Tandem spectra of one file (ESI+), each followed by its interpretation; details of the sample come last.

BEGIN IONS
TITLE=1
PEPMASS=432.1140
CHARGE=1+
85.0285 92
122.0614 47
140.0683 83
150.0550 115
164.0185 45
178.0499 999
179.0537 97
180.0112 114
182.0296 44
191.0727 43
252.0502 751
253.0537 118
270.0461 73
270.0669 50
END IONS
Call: C17H22NO12+; most likely C17H21NO12 as [M+H]+. No structure assigned. Class: Organooxygen compounds. Confidence 0.87. Elutes at 0.6 min.
Peak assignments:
- 270.0461 = C7H12NO10+ (loss of C10H10O2)
- 252.0502 = C11H10NO6+ (loss of C6H12O6)
- 182.0296 = C4H8NO7+
- 178.0499 = C9H8NO3+
- 164.0185 = C4H6NO6+
- 150.0550 = C8H8NO2+
- 85.0285 = C4H5O2+

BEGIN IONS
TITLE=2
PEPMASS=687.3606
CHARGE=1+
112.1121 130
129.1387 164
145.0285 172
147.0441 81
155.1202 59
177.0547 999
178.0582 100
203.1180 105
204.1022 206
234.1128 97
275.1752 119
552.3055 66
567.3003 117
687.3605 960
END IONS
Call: Best ion formula, uncertain: C35H51N4O10+. Confidence 0.51. Elutes at 1.8 min.
Peak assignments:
- 687.3605 = precursor
- 552.3055 = C31H42N3O6+ (loss of C4H9NO4)
- 275.1752 = C16H23N2O2+
- 234.1128 = C13H16NO3+
- 204.1022 = C12H14NO2+
- 203.1180 = C12H15N2O+
- 177.0547 = C10H9O3+
- 147.0441 = C9H7O2+
- 145.0285 = C9H5O2+
- 129.1387 = C7H17N2+
- 112.1121 = C7H14N+

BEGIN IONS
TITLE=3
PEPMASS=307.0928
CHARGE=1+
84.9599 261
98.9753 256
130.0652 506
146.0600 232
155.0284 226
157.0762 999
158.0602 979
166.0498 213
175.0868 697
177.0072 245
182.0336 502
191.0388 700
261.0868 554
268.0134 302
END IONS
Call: Best ion formula, uncertain: C14H15N2O6+. Confidence 0.83. Elutes at 1.8 min.
Ranked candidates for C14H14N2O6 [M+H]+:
- O=C(O)C(CC(O)(Cc1c[nH]c2ccccc12)C(=O)O)=NO (0.07)
- O=C(O)CC(=O)NC(C(=O)O)C(O)c1c[nH]c2ccccc12 (in silico) (0.05)
- none of these (0.88)
Peak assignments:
- 261.0868 = C13H13N2O4+ (loss of CH2O2)
- 175.0868 = C10H11N2O+ (loss of C4H4O5)
- 166.0498 = C8H8NO3+ (loss of C6H7NO3)
- 158.0602 = C10H8NO+ (loss of C4H7NO5)
- 157.0762 = C10H9N2+ (loss of C4H6O6)
- 146.0600 = C9H8NO+ (loss of C5H7NO5)
- 130.0652 = C9H8N+ (loss of C5H7NO6)

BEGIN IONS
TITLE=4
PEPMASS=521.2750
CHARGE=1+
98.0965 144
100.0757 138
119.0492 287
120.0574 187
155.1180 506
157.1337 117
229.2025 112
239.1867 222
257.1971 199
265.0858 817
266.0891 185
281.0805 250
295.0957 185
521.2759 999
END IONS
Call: Best ion formula, uncertain: C29H37N4O5+. Confidence 0.63. Elutes at 2.0 min.
Peak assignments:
- 521.2759 = precursor
- 295.0957 = C18H15O4+
- 281.0805 = C17H13O4+
- 265.0858 = C17H13O3+
- 257.1971 = C12H25N4O2+
- 239.1867 = C12H23N4O+
- 229.2025 = C11H25N4O+
- 157.1337 = C8H17N2O+
- 155.1180 = C8H15N2O+
- 120.0574 = C8H8O+•
- 119.0492 = C8H7O+
- 100.0757 = C5H10NO+
- 98.0965 = C6H12N+

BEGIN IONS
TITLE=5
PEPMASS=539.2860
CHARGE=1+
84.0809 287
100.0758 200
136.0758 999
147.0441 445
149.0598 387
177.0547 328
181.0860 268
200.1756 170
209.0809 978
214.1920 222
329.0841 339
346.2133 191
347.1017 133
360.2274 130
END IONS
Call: Fragments with one fitting formula: 84.0809 C5H10N+. No confident formula. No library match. Elutes at 2.4 min.

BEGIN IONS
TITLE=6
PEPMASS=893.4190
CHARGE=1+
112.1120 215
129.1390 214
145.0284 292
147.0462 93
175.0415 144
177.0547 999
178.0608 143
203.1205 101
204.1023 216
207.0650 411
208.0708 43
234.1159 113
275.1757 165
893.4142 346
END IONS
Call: Fragments with one fitting formula: 129.1390 C7H17N2+, 112.1120 C7H14N+. No confident formula. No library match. Elutes at 2.5 min.

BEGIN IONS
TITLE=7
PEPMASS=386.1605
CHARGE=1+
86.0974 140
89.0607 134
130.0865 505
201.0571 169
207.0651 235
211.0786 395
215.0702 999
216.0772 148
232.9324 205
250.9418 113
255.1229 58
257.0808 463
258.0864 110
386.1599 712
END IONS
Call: Fragments with one fitting formula: 130.0865 C6H12NO2+, 89.0607 C4H9O2+, 86.0974 C5H12N+. No confident formula. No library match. Elutes at 2.8 min.

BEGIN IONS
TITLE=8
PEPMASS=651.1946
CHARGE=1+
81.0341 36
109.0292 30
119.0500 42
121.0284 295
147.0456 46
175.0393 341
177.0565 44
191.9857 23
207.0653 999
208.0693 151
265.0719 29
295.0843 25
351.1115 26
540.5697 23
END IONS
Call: [M+H-H2O]+ of C30H36O17; a weak lead is Tenuifoliside B, COc1cc(C=CC(=O)OC2C(O)C(CO)OC2(CO)OC2OC(COC(=O)c3ccc(O)cc3)C(O)C(O)C2O)cc(OC)c1O or something close to it. Class: Cinnamic acids and derivatives. Confidence 0.52. Elutes at 2.8 min.
Ranked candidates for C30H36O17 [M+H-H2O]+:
- Tenuifoliside B, COc1cc(C=CC(=O)OC2C(O)C(CO)OC2(CO)OC2OC(COC(=O)c3ccc(O)cc3)C(O)C(O)C2O)cc(OC)c1O (0.52)
- COc1cc(C=CC(=O)OCC2OC(OC3(CO)OC(CO)C(O)C3OC(=O)c3ccc(O)cc3)C(O)C(O)C2O)cc(OC)c1O (in silico) (0.07)
- none of these (0.41)
Peak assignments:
- 207.0653 = C11H11O4+
- 175.0393 = C10H7O3+
- 121.0284 = C7H5O2+
- 119.0500 = C8H7O+

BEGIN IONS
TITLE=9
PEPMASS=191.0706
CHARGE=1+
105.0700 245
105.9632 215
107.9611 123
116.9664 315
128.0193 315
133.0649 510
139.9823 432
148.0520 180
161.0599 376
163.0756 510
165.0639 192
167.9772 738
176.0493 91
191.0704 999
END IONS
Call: Best ion formula, uncertain: C11H11O3+. The call may need more than this one scan. Elutes at 3.0 min.

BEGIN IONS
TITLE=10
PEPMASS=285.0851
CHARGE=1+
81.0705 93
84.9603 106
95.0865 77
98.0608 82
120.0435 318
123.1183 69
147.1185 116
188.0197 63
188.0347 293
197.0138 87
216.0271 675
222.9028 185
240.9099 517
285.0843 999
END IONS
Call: Fragments with one fitting formula: 98.0608 C5H8NO+, 95.0865 C7H11+, 81.0705 C6H9+. No confident formula. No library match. Elutes at 3.1 min.

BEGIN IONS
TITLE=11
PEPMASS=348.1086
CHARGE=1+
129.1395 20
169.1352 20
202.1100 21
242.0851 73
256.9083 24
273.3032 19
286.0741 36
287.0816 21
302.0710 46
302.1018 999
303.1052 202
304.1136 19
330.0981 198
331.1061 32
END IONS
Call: Precursor loses H2O to 330.0981, CH2O2 to 302.1018. No confident formula. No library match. Elutes at 3.2 min.

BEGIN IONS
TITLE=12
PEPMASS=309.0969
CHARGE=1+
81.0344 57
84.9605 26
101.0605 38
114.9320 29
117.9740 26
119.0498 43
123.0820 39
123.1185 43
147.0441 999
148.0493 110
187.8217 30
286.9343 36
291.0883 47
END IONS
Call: Precursor loses C6H10O5 to 147.0441. Fragments with one fitting formula: 81.0344 C5H5O+. No confident formula. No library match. Elutes at 3.2 min.

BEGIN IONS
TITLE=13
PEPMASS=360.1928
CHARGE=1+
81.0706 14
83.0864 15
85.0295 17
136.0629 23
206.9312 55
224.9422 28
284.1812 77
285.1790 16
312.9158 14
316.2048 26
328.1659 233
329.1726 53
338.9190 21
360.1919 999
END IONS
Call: Precursor loses CH4O to 328.1659. Fragments with one fitting formula: 83.0864 C6H11+, 81.0706 C6H9+. No confident formula. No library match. Elutes at 3.4 min.

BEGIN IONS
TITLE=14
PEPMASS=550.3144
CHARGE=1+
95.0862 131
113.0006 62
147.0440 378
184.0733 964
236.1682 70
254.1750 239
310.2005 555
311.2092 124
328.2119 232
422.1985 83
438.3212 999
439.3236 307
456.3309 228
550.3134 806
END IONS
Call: Best ion formula, uncertain: C26H49NO9P+. Class: Glycerophospholipids. Confidence 0.76. Elutes at 3.7 min.
Peak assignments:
- 550.3134 = precursor
- 456.3309 = C25H46NO6+ (loss of CH3O3P)
- 438.3212 = C25H44NO5+ (loss of CH5O4P)
- 328.2119 = C17H30NO5+
- 311.2092 = C17H29NO4+•
- 310.2005 = C17H28NO4+
- 254.1750 = C14H24NO3+
- 184.0733 = C5H15NO4P+
- 147.0440 = C9H7O2+
- 113.0006 = CH6O4P+
- 95.0862 = C7H11+

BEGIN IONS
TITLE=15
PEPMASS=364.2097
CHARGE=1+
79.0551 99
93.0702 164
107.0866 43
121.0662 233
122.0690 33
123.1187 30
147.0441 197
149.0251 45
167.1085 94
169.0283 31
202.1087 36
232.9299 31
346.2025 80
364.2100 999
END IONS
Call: Fragments with one fitting formula: 93.0702 C7H9+, 79.0551 C6H7+. No confident formula. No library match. Elutes at 4.0 min.

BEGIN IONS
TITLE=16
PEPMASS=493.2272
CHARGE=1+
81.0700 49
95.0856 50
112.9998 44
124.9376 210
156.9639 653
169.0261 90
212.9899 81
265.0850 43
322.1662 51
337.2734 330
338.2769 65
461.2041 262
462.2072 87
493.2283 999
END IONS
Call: Fragments with one fitting formula: 95.0856 C7H11+, 81.0700 C6H9+. No confident formula. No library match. Elutes at 5.2 min.

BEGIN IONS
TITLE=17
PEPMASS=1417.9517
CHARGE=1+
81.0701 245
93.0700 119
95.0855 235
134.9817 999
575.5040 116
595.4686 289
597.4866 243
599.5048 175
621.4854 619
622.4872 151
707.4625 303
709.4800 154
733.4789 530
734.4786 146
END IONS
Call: Best ion formula, uncertain: C80H139O16P2+. This ion alone may not settle the call. Some main peaks are unassigned, so the spectrum may be mixed. Elutes at 6.2 min.

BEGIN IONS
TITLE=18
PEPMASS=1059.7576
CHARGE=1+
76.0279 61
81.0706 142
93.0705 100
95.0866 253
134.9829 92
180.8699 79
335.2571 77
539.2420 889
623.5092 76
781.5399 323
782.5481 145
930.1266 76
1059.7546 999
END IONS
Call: Fragments with one fitting formula: 93.0705 C7H9+, 81.0706 C6H9+. No confident formula. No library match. Elutes at 6.8 min.

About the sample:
Organism or sample type: Zea mays
Mass spectrometer: Q-Exactive
Study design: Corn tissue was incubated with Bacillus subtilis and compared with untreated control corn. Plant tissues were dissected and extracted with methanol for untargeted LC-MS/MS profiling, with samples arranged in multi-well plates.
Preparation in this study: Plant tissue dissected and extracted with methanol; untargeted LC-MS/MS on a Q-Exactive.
Extract: methanol
Treatment: untreated control
Material: corn plant tissue
Title: Corn-Bacillus Interaction V
Tags: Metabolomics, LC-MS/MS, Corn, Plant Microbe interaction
